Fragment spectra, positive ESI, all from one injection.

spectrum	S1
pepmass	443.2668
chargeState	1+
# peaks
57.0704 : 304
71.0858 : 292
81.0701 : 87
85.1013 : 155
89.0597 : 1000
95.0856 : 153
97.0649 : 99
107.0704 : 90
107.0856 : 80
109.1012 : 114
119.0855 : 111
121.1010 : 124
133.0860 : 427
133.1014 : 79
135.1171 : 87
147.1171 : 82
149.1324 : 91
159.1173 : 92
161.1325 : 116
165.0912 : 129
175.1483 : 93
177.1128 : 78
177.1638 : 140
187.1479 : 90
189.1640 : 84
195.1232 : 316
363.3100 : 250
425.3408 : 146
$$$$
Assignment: Tentative composition C20H43O8S+. tR 6.4 min.
Ranked candidates for C20H42O8S [M+H]+: 0.38 CCCCCCCCCCCCOCCOCCOCCOCCOS(=O)(=O)O; 0.62 not listed
Fragment ions: 57.0704 = C4H9+; 71.0858 = C5H11+; 81.0701 = C6H9+; 85.1013 = C6H13+; 89.0597 = C4H9O2+; 95.0856 = C7H11+; 97.0649 = C6H9O+; 107.0704 = C4H11O3+; 107.0856 = C8H11+; 109.1012 = C8H13+; 119.0855 = C9H11+; 121.1010 = C9H13+; 133.0860 = C6H13O3+; 133.1014 = C10H13+; 135.1171 = C10H15+; 147.1171 = C11H15+; 149.1324 = C11H17+; 159.1173 = C12H15+; 161.1325 = C12H17+; 165.0912 = C10H13O2+; 175.1483 = C13H19+; 177.1128 = C8H17O4+; 177.1638 = C13H21+; 187.1479 = C14H19+; 189.1640 = C14H21+; 195.1232 = C8H19O5+; 363.3100 = C20H43O5+ (SO3 lost)

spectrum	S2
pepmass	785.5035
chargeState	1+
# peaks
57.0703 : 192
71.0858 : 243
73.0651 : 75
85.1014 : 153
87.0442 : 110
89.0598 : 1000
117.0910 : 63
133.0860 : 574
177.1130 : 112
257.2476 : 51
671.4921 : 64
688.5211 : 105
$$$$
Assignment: Fragments with one fitting formula: 133.0860 C6H13O3+, 117.0910 C6H13O2+, 89.0598 C4H9O2+, 87.0442 C4H7O2+, 85.1014 C6H13+, 73.0651 C4H9O+, 71.0858 C5H11+, 57.0703 C4H9+. Possible markers: 133.0860 (polyethylene glycol unit), 89.0598 (polyethylene glycol unit). tR 6.6 min.

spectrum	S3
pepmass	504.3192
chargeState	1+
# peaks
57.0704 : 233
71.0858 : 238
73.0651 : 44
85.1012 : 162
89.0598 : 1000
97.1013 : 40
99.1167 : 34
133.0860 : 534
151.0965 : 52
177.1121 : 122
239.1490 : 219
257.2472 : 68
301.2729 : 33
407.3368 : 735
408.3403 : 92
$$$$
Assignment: Likely C12-alkyl-5-ethoxy-sulfate, CCCCCCCCCCCCOCCOCCOCCOCCOCCOS(=O)(=O)O or a close isomer (C22H46O9S, [M+NH4]+). tR 6.5 min.
Ranked candidates for C22H46O9S [M+NH4]+: 0.73 C12-alkyl-5-ethoxy-sulfate, CCCCCCCCCCCCOCCOCCOCCOCCOCCOS(=O)(=O)O; 0.27 not listed
Fragment ions: 57.0704 = C4H9+; 71.0858 = C5H11+; 73.0651 = C4H9O+; 85.1012 = C6H13+; 89.0598 = C4H9O2+; 97.1013 = C7H13+; 133.0860 = C6H13O3+; 151.0965 = C6H15O4+; 177.1121 = C8H17O4+; 239.1490 = C10H23O6+; 257.2472 = C16H33O2+; 407.3368 = C22H47O6+ (H3NO3S lost)

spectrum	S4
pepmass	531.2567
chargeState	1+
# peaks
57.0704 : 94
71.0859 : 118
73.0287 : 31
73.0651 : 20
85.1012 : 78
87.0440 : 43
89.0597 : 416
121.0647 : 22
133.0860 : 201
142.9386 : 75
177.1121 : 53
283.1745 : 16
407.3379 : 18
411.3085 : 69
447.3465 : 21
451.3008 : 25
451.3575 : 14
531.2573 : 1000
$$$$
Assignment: Fragments with one fitting formula: 133.0860 C6H13O3+, 121.0647 C8H9O+, 89.0597 C4H9O2+, 87.0440 C4H7O2+, 85.1012 C6H13+, 73.0287 C3H5O2+, 71.0859 C5H11+, 57.0704 C4H9+. Possible markers: 133.0860 (polyethylene glycol unit), 89.0597 (polyethylene glycol unit). Candidate ion formulas, none certain: C29H39O9+ (score 0.16, explains 73%). tR 6.5 min.

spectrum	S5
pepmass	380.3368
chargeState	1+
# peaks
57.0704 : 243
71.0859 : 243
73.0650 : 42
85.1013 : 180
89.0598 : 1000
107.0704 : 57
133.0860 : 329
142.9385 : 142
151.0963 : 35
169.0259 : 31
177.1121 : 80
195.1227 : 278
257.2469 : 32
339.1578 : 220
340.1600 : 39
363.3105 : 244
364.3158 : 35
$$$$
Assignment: Likely 3,6,9,12-Tetraoxatetracosan-1-ol, CCCCCCCCCCCCOCCOCCOCCOCCO or a close isomer (C20H42O5, [M+NH4]+). Class: Organooxygen compounds. tR 6.4 min.
Ranked candidates for C20H42O5 [M+NH4]+: 0.79 3,6,9,12-Tetraoxatetracosan-1-ol, CCCCCCCCCCCCOCCOCCOCCOCCO; 0.05 2-[2-[2-[2-(5-methylundecoxy)ethoxy]ethoxy]ethoxy]ethanol, CCCCCCC(C)CCCCOCCOCCOCCOCCO; 0.16 not listed
Fragment ions: 57.0704 = C4H9+; 71.0859 = C5H11+; 73.0650 = C4H9O+; 85.1013 = C6H13+; 107.0704 = C4H11O3+; 195.1227 = C8H19O5+ (C12H27N lost); 363.3105 = C20H43O5+ (NH3 lost)

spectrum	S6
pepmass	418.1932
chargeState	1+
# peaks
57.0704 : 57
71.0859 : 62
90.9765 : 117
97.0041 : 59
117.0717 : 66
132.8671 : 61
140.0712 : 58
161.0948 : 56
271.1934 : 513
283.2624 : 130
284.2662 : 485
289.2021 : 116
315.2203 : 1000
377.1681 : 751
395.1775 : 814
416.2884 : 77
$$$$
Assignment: Fragments with one fitting formula: 140.0712 C7H10NO2+, 71.0859 C5H11+, 57.0704 C4H9+. tR 6.8 min.

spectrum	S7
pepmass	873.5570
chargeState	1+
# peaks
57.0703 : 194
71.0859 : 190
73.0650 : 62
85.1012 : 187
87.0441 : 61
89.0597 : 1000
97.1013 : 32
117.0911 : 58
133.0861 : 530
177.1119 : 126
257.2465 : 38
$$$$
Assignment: Fragments with one fitting formula: 133.0861 C6H13O3+, 117.0911 C6H13O2+, 89.0597 C4H9O2+, 87.0441 C4H7O2+, 85.1012 C6H13+, 73.0650 C4H9O+, 71.0859 C5H11+, 57.0703 C4H9+. Possible markers: 133.0861 (polyethylene glycol unit), 89.0597 (polyethylene glycol unit). tR 6.6 min.

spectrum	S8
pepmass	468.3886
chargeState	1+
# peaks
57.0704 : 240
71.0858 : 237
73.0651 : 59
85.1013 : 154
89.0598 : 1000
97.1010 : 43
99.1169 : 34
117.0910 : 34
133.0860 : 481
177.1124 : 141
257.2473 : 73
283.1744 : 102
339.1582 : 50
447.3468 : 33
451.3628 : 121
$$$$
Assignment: Tentatively Hexaethylene glycol monododecyl ether, CCCCCCCCCCCCOCCOCCOCCOCCOCCOCCO or a related isomer (C24H50O7, [M+NH4]+). tR 6.5 min.
Ranked candidates for C24H50O7 [M+NH4]+: 0.57 Hexaethylene glycol monododecyl ether, CCCCCCCCCCCCOCCOCCOCCOCCOCCOCCO; 0.43 not listed
Fragment ions: 57.0704 = C4H9+; 71.0858 = C5H11+; 73.0651 = C4H9O+; 85.1013 = C6H13+; 97.1010 = C7H13+; 257.2473 = C16H33O2+; 283.1744 = C12H27O7+ (C12H27N lost); 451.3628 = C24H51O7+ (NH3 lost)

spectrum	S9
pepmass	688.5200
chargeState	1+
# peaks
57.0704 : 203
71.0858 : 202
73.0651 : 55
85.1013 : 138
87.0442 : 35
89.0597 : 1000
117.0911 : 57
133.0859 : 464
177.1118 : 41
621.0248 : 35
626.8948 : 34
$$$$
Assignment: Tentatively CCCCCCCCCCCCOCCOCCOCCOCCOCCOCCOCCOCCOCCOCCOCCO or a related isomer (C34H70O12, [M+NH4]+). Class: Organooxygen compounds. tR 7.0 min.
Ranked candidates for C34H70O12 [M+NH4]+: 0.57 CCCCCCCCCCCCOCCOCCOCCOCCOCCOCCOCCOCCOCCOCCOCCO; 0.43 not listed
Fragment ions: 57.0704 = C4H9+; 71.0858 = C5H11+; 73.0651 = C4H9O+; 85.1013 = C6H13+; 89.0597 = C4H9O2+; 117.0911 = C6H13O2+; 133.0859 = C6H13O3+; 177.1118 = C8H17O4+

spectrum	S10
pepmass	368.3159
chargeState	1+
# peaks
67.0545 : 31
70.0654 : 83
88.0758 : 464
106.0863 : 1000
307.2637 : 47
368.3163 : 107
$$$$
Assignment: Likely the lipid FA 18:2 amide of diethanolamine (C22H41NO3, [M+H]+). tR 6.8 min.
Fragment ions: 70.0654 = C4H8N+; 88.0758 = C4H10NO+; 106.0863 = C4H12NO2+; 307.2637 = C20H35O2+ (C2H7NO lost); 368.3163 = precursor

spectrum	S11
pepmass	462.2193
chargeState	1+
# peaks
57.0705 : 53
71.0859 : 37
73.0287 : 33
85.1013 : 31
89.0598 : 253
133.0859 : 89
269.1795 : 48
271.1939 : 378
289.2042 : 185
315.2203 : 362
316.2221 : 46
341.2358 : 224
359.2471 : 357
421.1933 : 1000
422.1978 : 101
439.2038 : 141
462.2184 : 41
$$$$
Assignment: Fragments with one fitting formula: 133.0859 C6H13O3+, 89.0598 C4H9O2+, 57.0705 C4H9+. Possible markers: 89.0598 (polyethylene glycol unit). tR 7.0 min.

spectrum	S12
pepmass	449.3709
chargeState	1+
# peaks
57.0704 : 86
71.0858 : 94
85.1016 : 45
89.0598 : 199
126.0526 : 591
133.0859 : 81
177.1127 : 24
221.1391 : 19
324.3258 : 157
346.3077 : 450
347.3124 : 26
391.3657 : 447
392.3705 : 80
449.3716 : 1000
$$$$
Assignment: Tentatively carboxymethyl-dimethyl-[3-(octadecanoylamino)propyl]azanium, CCCCCCCCCCCCCCCCCC(=O)NCCC[N+](C)(C)CC(=O)[O-] or a related isomer (C25H50N2O3, [M+Na]+). tR 6.9 min.
Ranked candidates for C25H50N2O3 [M+Na]+: 0.55 carboxymethyl-dimethyl-[3-(octadecanoylamino)propyl]azanium, CCCCCCCCCCCCCCCCCC(=O)NCCC[N+](C)(C)CC(=O)[O-]; 0.45 not listed
Fragment ions: 57.0704 = C4H9+; 71.0858 = C5H11+; 85.1016 = C6H13+; 126.0526 = C4H9NNaO2+; 324.3258 = C21H42NO+ (C4H8NNaO2 lost); 346.3077 = C21H41NNaO+ (C4H9NO2 lost); 391.3657 = C23H48N2NaO+ (C2H2O2 lost); 449.3716 = precursor

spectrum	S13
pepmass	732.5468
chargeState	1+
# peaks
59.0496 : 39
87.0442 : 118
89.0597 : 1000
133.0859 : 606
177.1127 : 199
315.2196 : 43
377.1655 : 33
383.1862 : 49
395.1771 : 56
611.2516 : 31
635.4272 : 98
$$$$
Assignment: Tentatively CCCCCCCCCCCCOCCOCCOCCOCCOCCOCCOCCOCCOCCOCCOCCOCCO or a related isomer (C36H74O13, [M+NH4]+). Class: Organooxygen compounds. tR 6.8 min.
Ranked candidates for C36H74O13 [M+NH4]+: 0.51 CCCCCCCCCCCCOCCOCCOCCOCCOCCOCCOCCOCCOCCOCCOCCOCCO; 0.49 not listed
Fragment ions: 87.0442 = C4H7O2+; 89.0597 = C4H9O2+; 133.0859 = C6H13O3+; 177.1127 = C8H17O4+

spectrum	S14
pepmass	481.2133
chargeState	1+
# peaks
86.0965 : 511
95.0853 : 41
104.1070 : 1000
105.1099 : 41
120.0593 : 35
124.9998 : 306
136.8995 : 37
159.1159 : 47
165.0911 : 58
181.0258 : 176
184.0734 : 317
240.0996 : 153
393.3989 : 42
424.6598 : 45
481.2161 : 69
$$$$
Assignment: Fragments with one fitting formula: 104.1070 C5H14NO+, 86.0965 C5H12N+. Possible markers: 104.1070 (choline). Candidate ion formulas, none certain: C27H30FN2O5+ (score 0.15, explains 77%). tR 6.4 min.

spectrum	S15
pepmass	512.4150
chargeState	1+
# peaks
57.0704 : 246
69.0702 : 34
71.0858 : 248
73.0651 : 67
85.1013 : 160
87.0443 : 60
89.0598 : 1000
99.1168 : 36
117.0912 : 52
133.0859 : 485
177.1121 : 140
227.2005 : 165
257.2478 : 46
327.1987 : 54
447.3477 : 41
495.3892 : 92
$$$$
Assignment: Tentatively Dodecylheptaglycol, CCCCCCCCCCCCOCCOCCOCCOCCOCCOCCOCCO or a related isomer (C26H54O8, [M+NH4]+). Class: Organooxygen compounds. tR 6.5 min.
Ranked candidates for C26H54O8 [M+NH4]+: 0.53 Dodecylheptaglycol, CCCCCCCCCCCCOCCOCCOCCOCCOCCOCCOCCO; 0.47 not listed
Fragment ions: 57.0704 = C4H9+; 71.0858 = C5H11+; 73.0651 = C4H9O+; 85.1013 = C6H13+; 87.0443 = C4H7O2+; 89.0598 = C4H9O2+; 117.0912 = C6H13O2+; 133.0859 = C6H13O3+; 177.1121 = C8H17O4+; 227.2005 = C14H27O2+; 257.2478 = C16H33O2+; 495.3892 = C26H55O8+ (NH3 lost)

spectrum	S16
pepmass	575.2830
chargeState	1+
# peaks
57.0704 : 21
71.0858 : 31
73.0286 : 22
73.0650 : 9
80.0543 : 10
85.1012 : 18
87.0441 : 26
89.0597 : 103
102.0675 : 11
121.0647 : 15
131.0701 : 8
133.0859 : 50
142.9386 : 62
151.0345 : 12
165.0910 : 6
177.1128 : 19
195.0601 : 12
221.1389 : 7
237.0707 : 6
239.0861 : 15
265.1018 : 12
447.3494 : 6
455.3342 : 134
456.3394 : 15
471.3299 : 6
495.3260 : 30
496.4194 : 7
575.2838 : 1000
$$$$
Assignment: Mass differences fit SO3 to 495.3260. Fragments with one fitting formula: 133.0859 C6H13O3+, 131.0701 C6H11O3+, 121.0647 C8H9O+, 89.0597 C4H9O2+, 87.0441 C4H7O2+, 85.1012 C6H13+, 73.0650 C4H9O+, 73.0286 C3H5O2+, 71.0858 C5H11+, 57.0704 C4H9+. Possible markers: 133.0859 (polyethylene glycol unit), 89.0597 (polyethylene glycol unit). tR 6.5 min.

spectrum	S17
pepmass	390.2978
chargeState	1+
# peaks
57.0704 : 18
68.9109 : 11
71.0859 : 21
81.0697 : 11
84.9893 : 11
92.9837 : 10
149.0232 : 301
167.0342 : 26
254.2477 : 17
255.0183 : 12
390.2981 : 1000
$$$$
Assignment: Ion formula C22H41NNaO3+; adduct and structure open. Another ion of the same compound would help confirm this. tR 6.8 min.

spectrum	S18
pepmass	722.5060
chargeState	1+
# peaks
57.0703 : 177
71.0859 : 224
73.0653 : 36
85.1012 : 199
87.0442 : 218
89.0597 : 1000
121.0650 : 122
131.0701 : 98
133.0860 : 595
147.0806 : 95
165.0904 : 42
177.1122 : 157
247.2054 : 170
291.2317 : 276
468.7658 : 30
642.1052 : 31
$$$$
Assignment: Tentatively CCCCCCCCCc1ccc(OCCOCCOCCOCCOCCOCCOCCOCCOCCOCCOCCO)cc1 or a related isomer (C37H68O12, [M+NH4]+). Class: Phenol ethers. tR 6.8 min.
Ranked candidates for C37H68O12 [M+NH4]+: 0.37 CCCCCCCCCc1ccc(OCCOCCOCCOCCOCCOCCOCCOCCOCCOCCOCCO)cc1; 0.11 CCCCCCC(C)(C)c1ccc(OCCOCCOCCOCCOCCOCCOCCOCCOCCOCCOCCO)cc1; 0.06 CCC(C)CCC(CC)c1ccc(OCCOCCOCCOCCOCCOCCOCCOCCOCCOCCOCCO)cc1; 0.46 not listed
Fragment ions: 57.0703 = C4H9+; 71.0859 = C5H11+; 85.1012 = C6H13+; 87.0442 = C4H7O2+; 89.0597 = C4H9O2+; 121.0650 = C8H9O+; 131.0701 = C6H11O3+; 133.0860 = C6H13O3+; 147.0806 = C10H11O+; 165.0904 = C10H13O2+; 177.1122 = C8H17O4+; 247.2054 = C17H27O+; 291.2317 = C19H31O2+

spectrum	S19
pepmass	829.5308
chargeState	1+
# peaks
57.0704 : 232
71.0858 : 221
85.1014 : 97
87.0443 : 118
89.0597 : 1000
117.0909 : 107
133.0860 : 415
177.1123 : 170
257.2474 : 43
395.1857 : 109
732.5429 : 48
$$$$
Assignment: Fragments with one fitting formula: 133.0860 C6H13O3+, 117.0909 C6H13O2+, 89.0597 C4H9O2+, 87.0443 C4H7O2+, 85.1014 C6H13+, 71.0858 C5H11+, 57.0704 C4H9+. Possible markers: 133.0860 (polyethylene glycol unit), 89.0597 (polyethylene glycol unit). tR 6.6 min.

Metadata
Organism or sample type: Mus musculus
Instrument: Q Exactive
Preparation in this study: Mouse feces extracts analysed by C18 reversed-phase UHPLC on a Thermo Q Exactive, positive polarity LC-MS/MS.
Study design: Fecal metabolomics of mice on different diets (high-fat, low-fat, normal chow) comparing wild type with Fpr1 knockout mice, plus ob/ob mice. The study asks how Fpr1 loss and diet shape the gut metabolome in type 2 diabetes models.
Genotype: ob/ob leptin-deficient
Material: feces
Medium: normal chow diet
Study: SEED - Fpr1
MassIVE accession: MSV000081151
